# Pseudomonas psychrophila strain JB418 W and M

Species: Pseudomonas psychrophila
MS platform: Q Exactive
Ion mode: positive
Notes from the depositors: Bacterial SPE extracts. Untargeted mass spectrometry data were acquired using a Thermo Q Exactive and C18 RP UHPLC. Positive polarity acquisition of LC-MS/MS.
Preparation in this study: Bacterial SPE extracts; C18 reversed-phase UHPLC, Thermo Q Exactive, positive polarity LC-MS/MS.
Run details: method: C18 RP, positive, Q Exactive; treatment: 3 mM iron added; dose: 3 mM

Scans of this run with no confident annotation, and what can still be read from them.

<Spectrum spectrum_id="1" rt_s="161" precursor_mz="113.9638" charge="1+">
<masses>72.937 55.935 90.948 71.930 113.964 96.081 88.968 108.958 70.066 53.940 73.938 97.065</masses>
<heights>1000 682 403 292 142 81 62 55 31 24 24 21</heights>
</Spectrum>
Likely inorganic or metal-containing ion. Estimated probability 0.80.

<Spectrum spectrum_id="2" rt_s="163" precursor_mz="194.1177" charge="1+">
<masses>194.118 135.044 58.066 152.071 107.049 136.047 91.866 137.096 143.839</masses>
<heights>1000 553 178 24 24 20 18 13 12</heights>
<ion>"C11H16NO2+ (precursor)" "C8H7O2+ (C3H9N lost)" "C3H8N+ (C8H8O2 lost)" "C8H10NO2+ (C3H6 lost)" "C7H7O+ (C4H9NO lost)" "" "" "" ""</ion>
</Spectrum>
[M]+ of C11H16NO2; best candidate, uncertain: (4-carboxyphenyl)methyl-trimethylazanium, C[N+](C)(C)Cc1ccc(C(=O)O)cc1. Estimated probability 0.57.
Chance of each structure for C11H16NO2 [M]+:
  (4-carboxyphenyl)methyl-trimethylazanium, C[N+](C)(C)Cc1ccc(C(=O)O)cc1 (0.57)
  (3-carboxyphenyl)methyl-trimethylazanium, C[N+](C)(C)Cc1cccc(C(=O)O)c1 (0.06)
  something else (0.37)

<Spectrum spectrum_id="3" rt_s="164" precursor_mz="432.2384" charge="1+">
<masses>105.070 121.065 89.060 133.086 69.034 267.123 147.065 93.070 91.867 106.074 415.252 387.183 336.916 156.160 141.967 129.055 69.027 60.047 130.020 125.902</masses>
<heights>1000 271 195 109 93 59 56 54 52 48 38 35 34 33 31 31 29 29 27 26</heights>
<ion>"C8H9+" "C8H9O+" "" "" "C4H5O+" "C14H19O5+ (C10H15NO lost)" "C6H11O4+" "C7H9+" "" "" "" "" "" "" "" "" "" "" "" ""</ion>
</Spectrum>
C24H34NO6+; most likely C24H30O6 as [M+NH4]+. No structure assigned. Estimated probability 0.73.
Chance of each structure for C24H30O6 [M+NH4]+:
  Cc1ccc(C2OC3COC(c4ccc(C(C)C)cc4)OC3C(C(O)CO)O2)cc1 (in silico) (0.11)
  something else (0.89)

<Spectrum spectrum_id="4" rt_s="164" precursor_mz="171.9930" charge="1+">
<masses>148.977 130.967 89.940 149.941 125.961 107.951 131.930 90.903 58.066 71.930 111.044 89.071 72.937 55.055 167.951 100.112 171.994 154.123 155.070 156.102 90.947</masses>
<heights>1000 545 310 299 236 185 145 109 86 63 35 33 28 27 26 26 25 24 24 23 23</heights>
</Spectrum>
Likely inorganic or metal-containing ion. Estimated probability 0.80.

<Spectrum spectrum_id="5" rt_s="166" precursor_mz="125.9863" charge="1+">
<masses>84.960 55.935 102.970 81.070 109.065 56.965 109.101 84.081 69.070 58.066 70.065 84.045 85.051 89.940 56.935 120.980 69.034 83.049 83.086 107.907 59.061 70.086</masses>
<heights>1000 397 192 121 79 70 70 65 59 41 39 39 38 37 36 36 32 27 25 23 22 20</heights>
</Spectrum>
No annotation.

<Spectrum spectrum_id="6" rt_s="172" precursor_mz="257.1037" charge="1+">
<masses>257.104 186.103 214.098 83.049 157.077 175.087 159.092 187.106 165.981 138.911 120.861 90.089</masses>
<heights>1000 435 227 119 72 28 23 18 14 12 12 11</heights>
<ion>"C13H13N4O2+ (precursor)" "C11H12N3+ (C2HNO2 lost)" "C12H12N3O+ (HNCO lost)" "C5H7O+ (C8H6N4O lost)" "C10H9N2+ (C3H4N2O2 lost)" "C10H11N2O+ (C3H2N2O lost)" "C10H11N2+ (C3H2N2O2 lost)" "" "" "" "" ""</ion>
</Spectrum>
[M+H]+ of C13H12N4O2; best candidate, uncertain: Lumiflavin, Cc1cc2nc3c(O)nc(=O)nc-3n(C)c2cc1C. Class: Pteridines and derivatives. Estimated probability 0.56.
Chance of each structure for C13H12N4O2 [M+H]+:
  Lumiflavin, Cc1cc2nc3c(O)nc(=O)nc-3n(C)c2cc1C (0.56)
  1,7,8-trimethylbenzo[g]pteridine-2,4-dione, Cc1cc2nc3c(=O)[nH]c(=O)n(C)c3nc2cc1C (0.14)
  something else (0.30)

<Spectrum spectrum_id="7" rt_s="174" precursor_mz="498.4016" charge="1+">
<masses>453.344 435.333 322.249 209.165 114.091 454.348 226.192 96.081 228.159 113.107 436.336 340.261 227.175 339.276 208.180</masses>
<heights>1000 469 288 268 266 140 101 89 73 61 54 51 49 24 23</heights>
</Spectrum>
Candidate ion formulas, none certain: C26H52N5O4+ 0.59. If right, neutral C26H51N5O4, [M+H]+. Assuming C26H52N5O4+: fragment formulas: 453.344 C24H45N4O4+, 435.333 C24H43N4O3+, 322.249 C18H32N3O2+, 228.159 C12H22NO3+, 227.175 C12H23N2O2+, 226.192 C12H24N3O+, 209.165 C12H21N2O+, 114.091 C6H12NO+, 113.107 C6H13N2+, 96.081 C6H10N+. Neutral losses: C2H7N to 453.344.

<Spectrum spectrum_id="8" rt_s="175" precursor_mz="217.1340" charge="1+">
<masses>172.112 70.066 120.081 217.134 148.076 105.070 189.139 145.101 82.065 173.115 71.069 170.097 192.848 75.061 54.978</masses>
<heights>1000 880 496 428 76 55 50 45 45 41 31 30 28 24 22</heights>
<ion>"C12H14N+ (CH3NO lost)" "C4H8N+ (C9H9NO lost)" "C8H10N+ (C5H7NO lost)" "C13H17N2O+ (precursor)" "C9H10NO+ (C4H7N lost)" "C8H9+ (C5H8N2O lost)" "C12H17N2+ (CO lost)" "C11H13+ (C2H4N2O lost)" "C5H8N+ (C8H9NO lost)" "" "" "" "" "" ""</ion>
</Spectrum>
C13H17N2O+; most likely C13H16N2O as [M+H]+. No structure assigned. Estimated probability 0.75.
